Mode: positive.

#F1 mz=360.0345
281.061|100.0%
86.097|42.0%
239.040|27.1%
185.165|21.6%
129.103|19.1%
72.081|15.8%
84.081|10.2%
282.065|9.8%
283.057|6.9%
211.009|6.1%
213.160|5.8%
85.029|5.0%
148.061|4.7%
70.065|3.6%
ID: [M+Na]+ of C8H15N7O2S3, probably famotidine, NC(N)=Nc1nc(CSCCC(N)=NS(N)(=O)=O)cs1. Retention 0.7 min.
Structure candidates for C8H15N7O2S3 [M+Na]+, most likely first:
  76% famotidine, NC(N)=Nc1nc(CSCCC(N)=NS(N)(=O)=O)cs1
  24% not listed
Fragment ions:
  281.061 C8H14N6NaS2+ loss of HNO2S
  239.040 C7H12N4NaS2+
  211.009 C5H8N4NaS2+
  72.081 C4H10N+

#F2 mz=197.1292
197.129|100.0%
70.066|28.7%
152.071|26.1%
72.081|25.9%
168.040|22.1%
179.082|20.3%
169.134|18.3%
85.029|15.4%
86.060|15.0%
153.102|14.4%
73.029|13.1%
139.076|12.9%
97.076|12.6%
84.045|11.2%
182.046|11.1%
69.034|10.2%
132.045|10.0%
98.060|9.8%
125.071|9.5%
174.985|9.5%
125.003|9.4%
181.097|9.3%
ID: Likely formula C10H16N2O2 ([M+H]+, ion C10H17N2O2+). A better scan would help confirm this. Retention 0.8 min.
Fragment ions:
  197.129 C10H17N2O2+ precursor
  181.097 C9H13N2O2+ loss of CH4
  169.134 C9H17N2O+ loss of CO
  153.102 C8H13N2O+ loss of C2H4O
  152.071 C8H10NO2+ loss of C2H7N
  139.076 C8H11O2+ loss of C2H6N2
  125.071 C6H9N2O+ loss of C4H8O
  98.060 C5H8NO+ loss of C5H9NO
  97.076 C5H9N2+
  86.060 C4H8NO+
  85.029 C4H5O2+
  84.045 C4H6NO+
  73.029 C3H5O2+
  72.081 C4H10N+
  70.066 C4H8N+
  69.034 C4H5O+

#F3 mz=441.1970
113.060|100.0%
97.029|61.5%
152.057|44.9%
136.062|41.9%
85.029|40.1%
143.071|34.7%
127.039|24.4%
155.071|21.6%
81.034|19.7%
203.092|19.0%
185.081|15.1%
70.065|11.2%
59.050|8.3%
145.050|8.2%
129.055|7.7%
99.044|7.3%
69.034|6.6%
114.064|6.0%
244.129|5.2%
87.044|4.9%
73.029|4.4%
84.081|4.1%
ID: Low-mass fragments fit 155.071 C8H11O3+, 145.050 C6H9O4+, 143.071 C7H11O3+, 136.062 C5H6N5+, 129.055 C6H9O3+, 127.039 C6H7O3+, 113.060 C6H9O2+, 99.044 C5H7O2+, 97.029 C5H5O2+, 85.029 C4H5O2+, 81.034 C5H5O+, 70.065 C4H8N+, 69.034 C4H5O+, 59.050 C3H7O+. Commonly read as 136.062 (protonated adenine), though other structures fit. Formula: undetermined. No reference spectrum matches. Retention 0.6 min.

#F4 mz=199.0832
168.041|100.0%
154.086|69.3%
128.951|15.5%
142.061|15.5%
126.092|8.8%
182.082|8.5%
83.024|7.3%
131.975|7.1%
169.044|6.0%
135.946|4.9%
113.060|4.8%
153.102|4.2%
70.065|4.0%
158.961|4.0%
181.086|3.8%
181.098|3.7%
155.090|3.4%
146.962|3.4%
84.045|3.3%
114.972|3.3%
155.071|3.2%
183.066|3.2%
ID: Likely formula C7H10N4O3 ([M+H]+, ion C7H11N4O3+). Retention 0.7 min.
Fragment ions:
  168.041 C6H6N3O3+ loss of CH5N
  142.061 C5H8N3O2+ loss of C2H3NO
  83.024 C3H3N2O+
  70.065 C4H8N+

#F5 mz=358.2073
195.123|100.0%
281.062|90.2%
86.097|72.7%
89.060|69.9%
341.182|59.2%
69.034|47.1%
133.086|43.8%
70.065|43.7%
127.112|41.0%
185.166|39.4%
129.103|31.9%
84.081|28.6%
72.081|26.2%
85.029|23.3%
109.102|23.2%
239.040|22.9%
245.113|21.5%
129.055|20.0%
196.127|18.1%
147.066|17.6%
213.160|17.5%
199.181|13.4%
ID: Losses from the precursor: NH3 to 341.182. Low-mass fragments fit 147.066 C6H11O4+, 133.086 C6H13O3+, 129.103 C6H13N2O+, 129.055 C6H9O3+, 127.112 C8H15O+, 109.102 C8H13+, 89.060 C4H9O2+, 86.097 C5H12N+, 85.029 C4H5O2+, 84.081 C5H10N+, 72.081 C4H10N+, 70.065 C4H8N+, 69.034 C4H5O+. Commonly read as 133.086 (polyethylene glycol unit), 89.060 (polyethylene glycol unit), 86.097 (leucine or isoleucine immonium), though other structures fit. Formula: undetermined. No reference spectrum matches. Retention 0.8 min.

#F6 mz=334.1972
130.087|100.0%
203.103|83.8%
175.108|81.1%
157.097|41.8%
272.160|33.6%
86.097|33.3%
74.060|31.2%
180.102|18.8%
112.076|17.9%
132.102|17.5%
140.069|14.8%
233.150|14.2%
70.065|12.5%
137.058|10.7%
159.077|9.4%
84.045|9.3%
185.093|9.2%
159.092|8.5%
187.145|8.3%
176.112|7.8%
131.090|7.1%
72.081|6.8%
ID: Tentatively Thr-Thr-Leu, CC(C)CC(NC(=O)C(NC(=O)C(N)C(C)O)C(C)O)C(=O)O or a related isomer (C14H27N3O6, [M+H]+). Retention 1.1 min.
Structure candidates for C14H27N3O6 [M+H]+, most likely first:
  15% Thr-Thr-Leu, CC(C)CC(NC(=O)C(NC(=O)C(N)C(C)O)C(C)O)C(=O)O
  11% Thr-Thr-Ile, CCC(C)C(NC(=O)C(NC(=O)C(N)C(C)O)C(C)O)C(=O)O
  74% not listed
Fragment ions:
  272.160 C12H22N3O4+ loss of C2H6O2
  233.150 C10H21N2O4+
  203.103 C8H15N2O4+
  187.145 C9H19N2O2+
  185.093 C8H13N2O3+
  180.102 C10H14NO2+
  175.108 C7H15N2O3+
  159.092 C10H11N2+
  159.077 C6H11N2O3+
  157.097 C7H13N2O2+
  137.058 C6H7N3O+•
  132.102 C6H14NO2+
  130.087 C6H12NO2+
  112.076 C6H10NO+
  86.097 C5H12N+
  84.045 C4H6NO+
  74.060 C3H8NO+
  72.081 C4H10N+
  70.065 C4H8N+

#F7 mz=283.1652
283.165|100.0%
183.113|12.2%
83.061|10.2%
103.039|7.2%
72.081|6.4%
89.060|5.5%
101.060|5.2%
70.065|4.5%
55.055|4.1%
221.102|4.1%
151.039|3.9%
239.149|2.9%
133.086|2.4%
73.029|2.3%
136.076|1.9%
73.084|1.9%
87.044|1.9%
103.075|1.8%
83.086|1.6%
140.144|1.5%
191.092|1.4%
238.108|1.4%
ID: Likely formula C14H22N2O4 ([M+H]+, ion C14H23N2O4+). A better scan would help confirm this. Retention 1.2 min.
Fragment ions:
  283.165 C14H23N2O4+ precursor
  238.108 C12H16NO4+ loss of C2H7N
  183.113 C9H15N2O2+
  151.039 C8H7O3+
  140.144 C9H18N+
  136.076 C8H10NO+
  103.075 C5H11O2+
  103.039 C4H7O3+
  101.060 C5H9O2+
  87.044 C4H7O2+
  83.086 C6H11+
  83.061 C4H7N2+
  73.029 C3H5O2+
  72.081 C4H10N+
  70.065 C4H8N+
  55.055 C4H7+

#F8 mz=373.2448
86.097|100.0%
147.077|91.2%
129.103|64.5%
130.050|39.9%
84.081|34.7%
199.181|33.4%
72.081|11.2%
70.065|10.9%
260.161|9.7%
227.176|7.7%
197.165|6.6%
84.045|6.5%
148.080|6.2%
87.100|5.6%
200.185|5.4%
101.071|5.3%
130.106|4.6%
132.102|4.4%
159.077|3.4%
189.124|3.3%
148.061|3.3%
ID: Tentatively Ile-Ile-Gln, CCC(C)C(N)C(=O)NC(C(=O)NC(CCC(N)=O)C(=O)O)C(C)CC or a related isomer (C17H32N4O5, [M+H]+). Class: Polypeptides. Retention 1.2 min.
Structure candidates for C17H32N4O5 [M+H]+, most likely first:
  12% Ile-Ile-Gln, CCC(C)C(N)C(=O)NC(C(=O)NC(CCC(N)=O)C(=O)O)C(C)CC
  4% Ile-Leu-Gln, CCC(C)C(N)C(=O)NC(CC(C)C)C(=O)NC(CCC(N)=O)C(=O)O
  3% Leu-Leu-Gln, CC(C)CC(N)C(=O)NC(CC(C)C)C(=O)NC(CCC(N)=O)C(=O)O
  81% not listed
Fragment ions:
  260.161 C11H22N3O4+
  227.176 C12H23N2O2+
  199.181 C11H23N2O+
  197.165 C11H21N2O+
  147.077 C5H11N2O3+
  132.102 C6H14NO2+
  130.050 C5H8NO3+
  129.103 C6H13N2O+
  101.071 C4H9N2O+
  86.097 C5H12N+
  84.081 C5H10N+
  84.045 C4H6NO+
  72.081 C4H10N+
  70.065 C4H8N+

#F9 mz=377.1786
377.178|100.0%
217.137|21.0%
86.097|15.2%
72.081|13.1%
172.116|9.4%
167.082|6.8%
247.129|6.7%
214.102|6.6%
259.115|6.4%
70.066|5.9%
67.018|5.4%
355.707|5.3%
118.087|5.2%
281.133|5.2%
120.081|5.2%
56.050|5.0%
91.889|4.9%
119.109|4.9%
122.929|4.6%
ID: Low-mass fragments fit 167.082 C8H11N2O2+, 120.081 C8H10N+, 118.087 C5H12NO2+, 86.097 C5H12N+, 72.081 C4H10N+, 70.066 C4H8N+, 67.018 C4H3O+, 56.050 C3H6N+. Commonly read as 120.081 (phenylalanine immonium), 86.097 (leucine or isoleucine immonium), 70.066 (proline immonium), though other structures fit. Formula: undetermined. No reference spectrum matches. Retention 1.1 min.

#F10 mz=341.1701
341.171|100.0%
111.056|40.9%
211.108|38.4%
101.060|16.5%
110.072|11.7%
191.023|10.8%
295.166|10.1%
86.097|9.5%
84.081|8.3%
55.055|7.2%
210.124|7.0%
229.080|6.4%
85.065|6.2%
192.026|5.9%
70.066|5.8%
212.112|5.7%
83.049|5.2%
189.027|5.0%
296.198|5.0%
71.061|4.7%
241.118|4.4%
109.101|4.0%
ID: Losses from the precursor: CH2O2 to 295.166. Low-mass fragments fit 111.056 C5H7N2O+, 110.072 C5H8N3+, 109.101 C8H13+, 101.060 C5H9O2+, 86.097 C5H12N+, 85.065 C5H9O+, 84.081 C5H10N+, 83.049 C5H7O+, 71.061 C3H7N2+, 70.066 C4H8N+, 55.055 C4H7+. Commonly read as 110.072 (histidine immonium), 86.097 (leucine or isoleucine immonium), 84.081 (lysine or pipecolate immonium), though other structures fit. Ranked ion formulas (unconfirmed): C16H25N2O6+ (score 0.26, explains 66%). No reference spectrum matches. Retention 0.8 min.

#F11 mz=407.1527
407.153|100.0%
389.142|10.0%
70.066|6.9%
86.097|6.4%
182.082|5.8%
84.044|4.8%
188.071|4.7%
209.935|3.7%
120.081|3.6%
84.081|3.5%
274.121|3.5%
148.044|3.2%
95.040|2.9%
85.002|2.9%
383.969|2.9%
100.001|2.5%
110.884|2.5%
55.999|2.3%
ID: Losses from the precursor: H2O to 389.142. Ranked ion formulas (unconfirmed): C19H21F2N4O4+ (score 0.66, explains 66%). The first would be C19H20F2N4O4 as [M+H]+. Assuming C19H21F2N4O4+: fragment formulas: 389.142 C19H19F2N4O3+, 274.121 C11H17FN3O4+, 182.082 C9H12NO3+, 120.081 C8H10N+, 86.097 C5H12N+, 84.081 C5H10N+, 84.044 C4H6NO+, 70.066 C4H8N+. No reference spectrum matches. Retention 1.0 min.

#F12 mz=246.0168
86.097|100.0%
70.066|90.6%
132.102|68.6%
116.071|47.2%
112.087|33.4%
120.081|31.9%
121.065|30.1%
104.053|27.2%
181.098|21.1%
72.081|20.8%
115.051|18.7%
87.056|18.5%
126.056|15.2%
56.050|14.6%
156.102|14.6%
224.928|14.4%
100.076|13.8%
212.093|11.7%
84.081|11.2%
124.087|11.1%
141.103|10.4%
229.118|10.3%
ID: Low-mass fragments fit 126.056 C6H8NO2+, 115.051 C4H7N2O2+, 87.056 C3H7N2O+, 70.066 C4H8N+, 56.050 C3H6N+. Commonly read as 70.066 (proline immonium), though other structures fit. Formula: undetermined. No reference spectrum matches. Retention 0.8 min.

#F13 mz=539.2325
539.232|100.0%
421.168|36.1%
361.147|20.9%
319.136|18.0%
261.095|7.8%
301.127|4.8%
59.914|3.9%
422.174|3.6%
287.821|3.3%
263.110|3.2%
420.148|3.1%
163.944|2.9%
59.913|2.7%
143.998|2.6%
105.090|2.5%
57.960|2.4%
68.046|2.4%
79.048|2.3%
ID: Tentative composition C21H40NaO14+. Retention 0.9 min.
Fragment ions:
  539.232 C21H40NaO14+ precursor
  421.168 C16H30NaO11+
  361.147 C14H26NaO9+
  319.136 C12H24NaO8+
  301.127 C12H22NaO7+
  263.110 C9H20NaO7+
  261.095 C9H18NaO7+
  105.090 C5H13O2+

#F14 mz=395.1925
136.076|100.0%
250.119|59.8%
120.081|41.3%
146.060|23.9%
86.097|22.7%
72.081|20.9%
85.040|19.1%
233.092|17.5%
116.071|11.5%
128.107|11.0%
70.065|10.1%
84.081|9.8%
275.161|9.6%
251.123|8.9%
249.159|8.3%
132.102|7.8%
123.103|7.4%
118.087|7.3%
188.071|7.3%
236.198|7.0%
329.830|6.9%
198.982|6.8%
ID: Tentatively Asn-Tyr-Val, CC(C)C(NC(=O)C(Cc1ccc(O)cc1)NC(=O)C(N)CC(N)=O)C(=O)O or a related isomer (C18H26N4O6, [M+H]+). Retention 1.4 min.
Structure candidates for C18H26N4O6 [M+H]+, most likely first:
  59% Asn-Tyr-Val, CC(C)C(NC(=O)C(Cc1ccc(O)cc1)NC(=O)C(N)CC(N)=O)C(=O)O
  4% Tyr-Asn-Val, CC(C)C(NC(=O)C(CC(N)=O)NC(=O)C(N)Cc1ccc(O)cc1)C(=O)O
  37% not listed
Fragment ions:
  275.161 C12H23N2O5+
  250.119 C12H16N3O3+
  249.159 C14H21N2O2+
  233.092 C12H13N2O3+
  188.071 C11H10NO2+
  146.060 C9H8NO+
  136.076 C8H10NO+
  132.102 C6H14NO2+
  128.107 C7H14NO+
  120.081 C8H10N+
  118.087 C5H12NO2+
  116.071 C5H10NO2+
  86.097 C5H12N+
  85.040 C3H5N2O+
  84.081 C5H10N+
  72.081 C4H10N+
  70.065 C4H8N+

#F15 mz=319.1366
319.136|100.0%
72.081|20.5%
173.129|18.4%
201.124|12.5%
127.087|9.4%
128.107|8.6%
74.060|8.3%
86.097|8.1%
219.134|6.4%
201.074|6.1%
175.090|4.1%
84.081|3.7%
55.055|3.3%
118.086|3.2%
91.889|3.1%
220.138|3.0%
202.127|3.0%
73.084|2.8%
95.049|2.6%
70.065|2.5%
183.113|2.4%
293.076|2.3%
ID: Low-mass fragments fit 173.129 C8H17N2O2+, 128.107 C7H14NO+, 127.087 C6H11N2O+, 118.086 C5H12NO2+, 95.049 C6H7O+, 86.097 C5H12N+, 84.081 C5H10N+, 74.060 C3H8NO+, 72.081 C4H10N+, 70.065 C4H8N+, 55.055 C4H7+. Commonly read as 86.097 (leucine or isoleucine immonium), 84.081 (lysine or pipecolate immonium), though other structures fit. Ranked ion formulas (unconfirmed): C10H19N6O6+ (score 0.12, explains 82%). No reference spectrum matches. Retention 1.3 min.
